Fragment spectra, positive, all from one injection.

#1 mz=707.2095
82.955 : 4; 163.109 : 4 <C9H16NaO+>; 196.893 : 5; 214.166 : 6; 251.072 : 6; 279.018 : 4; 287.107 : 9; 319.182 : 6; 329.054 : 5; 335.048 : 6; 341.698 : 4; 350.081 : 9; 351.069 : 4; 356.082 : 6; 365.066 : 18; 365.099 : 100; 366.012 : 5; 366.103 : 28; 367.092 : 6; 368.111 : 4; 377.141 : 5; 397.098 : 5; 411.099 : 5; 412.108 : 10; 465.275 : 9; 470.075 : 4; 479.197 : 4; 481.105 : 5; 508.306 : 5; 536.079 : 7; 555.087 : 6; 584.357 : 6; 611.034 : 7; 640.011 : 4; 705.348 : 5; 705.413 : 7
Which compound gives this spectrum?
[2M+Na]+ of C19H18O6; a weak lead is 6-Demethoxytangeretin, COc1ccc(-c2cc(=O)c3c(OC)cc(OC)c(OC)c3o2)cc1 or something close to it. Another ion of the same compound would help confirm this. RT = 320 s

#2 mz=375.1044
161.052 : 1; 169.011 : 2 <C7H5O5+>; 173.103 : 1; 183.029 : 1; 197.006 : 4 <C8H5O6+>; 201.091 : 1; 259.013 : 1; 282.008 : 2; 284.027 : 2; 289.061 : 1; 299.063 : 2; 302.048 : 2; 310.041 : 1; 312.013 : 2; 314.074 : 2; 314.330 : 1; 317.061 : 2 <C16H13O7+>; 318.130 : 2; 327.046 : 15 <C17H11O7+>; 328.045 : 2; 330.031 : 7; 331.029 : 1; 332.042 : 1; 341.065 : 2 <C18H13O7+>; 342.071 : 5; 343.030 : 2; 343.057 : 2; 345.059 : 40 <C17H13O8+>; 346.064 : 5; 347.059 : 1; 359.078 : 2; 360.082 : 8; 361.085 : 2; 373.139 : 3; 373.252 : 35; 375.104 : 100 <C19H19O8+ precursor>
Which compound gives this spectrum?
Likely formula C19H18O8 ([M+H]+, ion C19H19O8+). This scan alone may not settle the call. RT = 316 s

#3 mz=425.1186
117.093 : 1; 192.992 : 1; 195.048 : 1; 203.055 : 1; 284.072 : 1; 286.908 : 1; 313.050 : 1; 337.027 : 1; 351.038 : 1; 377.074 : 1; 395.072 : 25 <C19H16NaO8+>; 396.075 : 7; 397.078 : 1; 408.232 : 1; 410.095 : 8; 411.093 : 1; 413.068 : 1; 417.106 : 1; 418.341 : 1; 425.118 : 100 <C21H22NaO8+ precursor>
What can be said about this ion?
Likely formula C21H22O8 ([M+Na]+, ion C21H22NaO8+). This scan alone may not settle the call. RT = 317 s

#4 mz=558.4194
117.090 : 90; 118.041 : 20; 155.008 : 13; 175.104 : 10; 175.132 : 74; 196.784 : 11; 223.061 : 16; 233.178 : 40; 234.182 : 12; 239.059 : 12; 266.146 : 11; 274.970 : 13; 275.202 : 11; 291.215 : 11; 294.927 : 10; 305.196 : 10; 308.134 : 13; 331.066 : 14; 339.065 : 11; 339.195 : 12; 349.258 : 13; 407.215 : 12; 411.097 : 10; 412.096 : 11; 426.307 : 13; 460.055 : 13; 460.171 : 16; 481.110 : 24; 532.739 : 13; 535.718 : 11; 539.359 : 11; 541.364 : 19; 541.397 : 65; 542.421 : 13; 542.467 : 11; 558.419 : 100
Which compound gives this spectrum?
Composition C27H60NO10+; not identified further. Another ion of the same compound would help confirm this. RT = 322 s

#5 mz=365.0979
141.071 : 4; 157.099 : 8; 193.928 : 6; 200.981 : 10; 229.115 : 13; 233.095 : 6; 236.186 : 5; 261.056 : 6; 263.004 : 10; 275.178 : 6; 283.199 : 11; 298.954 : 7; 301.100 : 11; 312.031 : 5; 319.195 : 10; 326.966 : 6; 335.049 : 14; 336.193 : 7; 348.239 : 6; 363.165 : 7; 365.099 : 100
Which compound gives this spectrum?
Composition C19H18NaO6+; not identified further. This scan alone may not settle the call. RT = 321 s

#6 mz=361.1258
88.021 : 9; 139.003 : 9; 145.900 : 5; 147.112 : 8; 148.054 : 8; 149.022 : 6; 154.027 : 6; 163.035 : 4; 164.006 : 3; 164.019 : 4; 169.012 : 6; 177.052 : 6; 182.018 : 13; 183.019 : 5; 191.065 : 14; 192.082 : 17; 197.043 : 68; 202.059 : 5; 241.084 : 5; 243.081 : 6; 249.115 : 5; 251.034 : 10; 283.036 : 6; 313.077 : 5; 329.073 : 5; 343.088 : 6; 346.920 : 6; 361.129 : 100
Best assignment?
Tentative composition C19H21O7+. RT = 325 s

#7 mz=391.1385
135.043 : 4; 136.048 : 9; 149.043 : 4; 151.039 : 5 <C8H7O3+>; 151.074 : 26 <C9H11O2+>; 158.995 : 5; 163.124 : 4; 164.065 : 4; 165.011 : 9; 165.052 : 5; 167.034 : 4; 173.079 : 4 <C8H13O4+>; 173.115 : 4 <C9H17O3+>; 191.034 : 4 <C10H7O4+>; 195.024 : 10; 196.085 : 5; 197.044 : 7 <C9H9O5+>; 203.033 : 5 <C11H7O4+>; 205.034 : 4 <C7H9O7+>; 209.039 : 3; 223.008 : 5; 224.060 : 3; 253.023 : 5; 253.068 : 100 <C12H13O6+>; 254.075 : 20; 274.144 : 4; 280.138 : 4; 297.083 : 4; 299.122 : 6; 300.049 : 4; 301.069 : 4 <C16H13O6+>; 331.074 : 5; 345.128 : 5 <C19H21O6+>; 350.354 : 6; 389.122 : 13; 391.137 : 44 <C20H23O8+ precursor>
Which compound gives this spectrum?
Tentative composition C20H23O8+. RT = 305 s

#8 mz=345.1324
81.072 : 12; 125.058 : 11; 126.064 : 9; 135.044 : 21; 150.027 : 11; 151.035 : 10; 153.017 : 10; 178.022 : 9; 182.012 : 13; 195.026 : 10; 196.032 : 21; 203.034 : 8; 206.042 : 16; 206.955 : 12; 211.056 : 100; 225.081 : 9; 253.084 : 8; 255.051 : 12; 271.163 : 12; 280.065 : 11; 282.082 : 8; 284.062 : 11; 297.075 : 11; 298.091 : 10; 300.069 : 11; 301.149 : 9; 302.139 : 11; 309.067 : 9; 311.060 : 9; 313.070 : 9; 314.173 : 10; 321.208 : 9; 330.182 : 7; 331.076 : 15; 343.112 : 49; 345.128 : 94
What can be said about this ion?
Tentative composition C19H21O6+. Much of the strong signal is not assigned to this ion. RT = 331 s

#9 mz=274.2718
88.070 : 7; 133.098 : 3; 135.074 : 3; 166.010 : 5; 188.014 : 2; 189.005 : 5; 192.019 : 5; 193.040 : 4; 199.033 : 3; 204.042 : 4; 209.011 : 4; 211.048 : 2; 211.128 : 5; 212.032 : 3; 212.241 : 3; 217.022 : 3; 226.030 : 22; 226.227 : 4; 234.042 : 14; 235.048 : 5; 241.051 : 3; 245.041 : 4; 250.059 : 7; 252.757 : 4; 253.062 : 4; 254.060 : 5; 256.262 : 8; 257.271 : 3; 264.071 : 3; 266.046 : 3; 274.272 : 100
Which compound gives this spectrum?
Tentative composition C16H36NO2+. This scan alone may not settle the call. RT = 321 s

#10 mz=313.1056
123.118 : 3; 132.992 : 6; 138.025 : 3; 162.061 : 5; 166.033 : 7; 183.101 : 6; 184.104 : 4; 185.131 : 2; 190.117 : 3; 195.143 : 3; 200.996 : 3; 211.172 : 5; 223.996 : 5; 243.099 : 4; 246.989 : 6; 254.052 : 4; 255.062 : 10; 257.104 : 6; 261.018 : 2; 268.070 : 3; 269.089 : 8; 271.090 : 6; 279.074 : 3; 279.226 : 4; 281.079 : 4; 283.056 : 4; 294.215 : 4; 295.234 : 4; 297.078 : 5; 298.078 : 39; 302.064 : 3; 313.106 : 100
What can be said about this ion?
Tentative composition C18H17O5+. RT = 312 s

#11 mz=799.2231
132.069 : 4; 163.071 : 4; 164.078 : 4; 200.101 : 4; 211.017 : 5; 308.089 : 4; 309.027 : 4; 329.073 : 4 <C19H14NaO4+>; 352.330 : 4; 355.077 : 4; 358.063 : 6; 372.063 : 6; 373.093 : 16; 374.096 : 4; 395.070 : 14; 395.118 : 5 <C15H23O12+>; 395.229 : 4; 397.083 : 6; 403.074 : 3; 403.142 : 33; 409.080 : 4; 410.093 : 16; 411.107 : 4; 422.154 : 3; 425.120 : 100; 426.128 : 19; 444.082 : 7; 463.158 : 4; 623.181 : 4; 623.679 : 4; 623.759 : 5; 624.708 : 5; 641.710 : 5; 698.831 : 4; 796.442 : 6; 797.534 : 6
What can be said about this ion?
Tentative composition C40H40NaO16+. This scan alone may not settle the call. RT = 315 s

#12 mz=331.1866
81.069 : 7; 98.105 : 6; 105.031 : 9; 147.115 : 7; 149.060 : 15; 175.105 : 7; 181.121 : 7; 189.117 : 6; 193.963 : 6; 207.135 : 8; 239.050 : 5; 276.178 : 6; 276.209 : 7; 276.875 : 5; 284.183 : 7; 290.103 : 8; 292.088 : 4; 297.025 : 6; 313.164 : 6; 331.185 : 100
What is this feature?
Composition C18H28NaO4+; not identified further. Another ion of the same compound would help confirm this. RT = 325 s

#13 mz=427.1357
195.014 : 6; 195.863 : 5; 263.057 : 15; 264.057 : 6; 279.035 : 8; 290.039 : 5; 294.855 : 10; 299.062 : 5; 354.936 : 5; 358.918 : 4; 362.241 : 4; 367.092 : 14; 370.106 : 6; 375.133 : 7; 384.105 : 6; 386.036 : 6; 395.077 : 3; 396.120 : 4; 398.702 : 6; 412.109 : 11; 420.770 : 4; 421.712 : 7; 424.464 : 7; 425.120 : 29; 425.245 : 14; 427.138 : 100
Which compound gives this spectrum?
Tentative composition C21H24NaO8+. This scan alone may not settle the call. RT = 309 s

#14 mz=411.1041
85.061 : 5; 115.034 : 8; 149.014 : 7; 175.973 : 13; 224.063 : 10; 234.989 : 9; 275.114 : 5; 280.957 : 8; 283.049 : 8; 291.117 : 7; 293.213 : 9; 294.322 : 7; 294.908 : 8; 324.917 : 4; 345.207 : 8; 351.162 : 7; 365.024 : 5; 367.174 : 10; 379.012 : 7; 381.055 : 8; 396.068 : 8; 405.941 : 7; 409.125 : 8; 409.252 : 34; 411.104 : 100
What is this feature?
Tentative composition C20H20NaO8+. This scan alone may not settle the call. RT = 327 s

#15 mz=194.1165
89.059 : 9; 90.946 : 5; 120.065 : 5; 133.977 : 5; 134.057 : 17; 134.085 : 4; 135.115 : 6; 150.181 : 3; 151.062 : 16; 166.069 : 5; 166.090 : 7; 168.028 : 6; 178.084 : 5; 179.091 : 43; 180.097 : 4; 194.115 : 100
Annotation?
Likely Ethyl 4-(dimethylamino)benzoate, CCOC(=O)c1ccc(N(C)C)cc1 (C11H15NO2, [M+H]+). RT = 332 s

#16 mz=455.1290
95.047 : 2 <C4H8NaO+>; 124.078 : 2; 272.979 : 1; 279.039 : 1; 321.130 : 1; 323.056 : 2; 330.065 : 2; 333.171 : 1; 338.200 : 1; 349.159 : 1; 367.029 : 1; 373.131 : 1; 383.279 : 1; 385.044 : 1; 390.883 : 1; 391.660 : 1; 399.852 : 1; 400.064 : 1; 408.145 : 2; 411.092 : 1; 413.104 : 2; 425.080 : 17 <C20H18NaO9+>; 426.097 : 3; 428.830 : 1; 433.152 : 1; 434.150 : 1; 440.106 : 8; 441.108 : 3; 450.108 : 2; 452.251 : 1; 453.251 : 1; 453.365 : 1; 455.130 : 100 <C22H24NaO9+ precursor>
What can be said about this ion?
Composition C22H24NaO9+; not identified further. This scan alone may not settle the call. RT = 331 s

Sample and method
Sample origin: Citrus sinensis
MS platform: maXis 4G
Run details: extract: ethanol (100%); material: leaf
Title: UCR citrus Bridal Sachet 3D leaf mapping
Tags: citrus, orange, HLB, greening, leaf
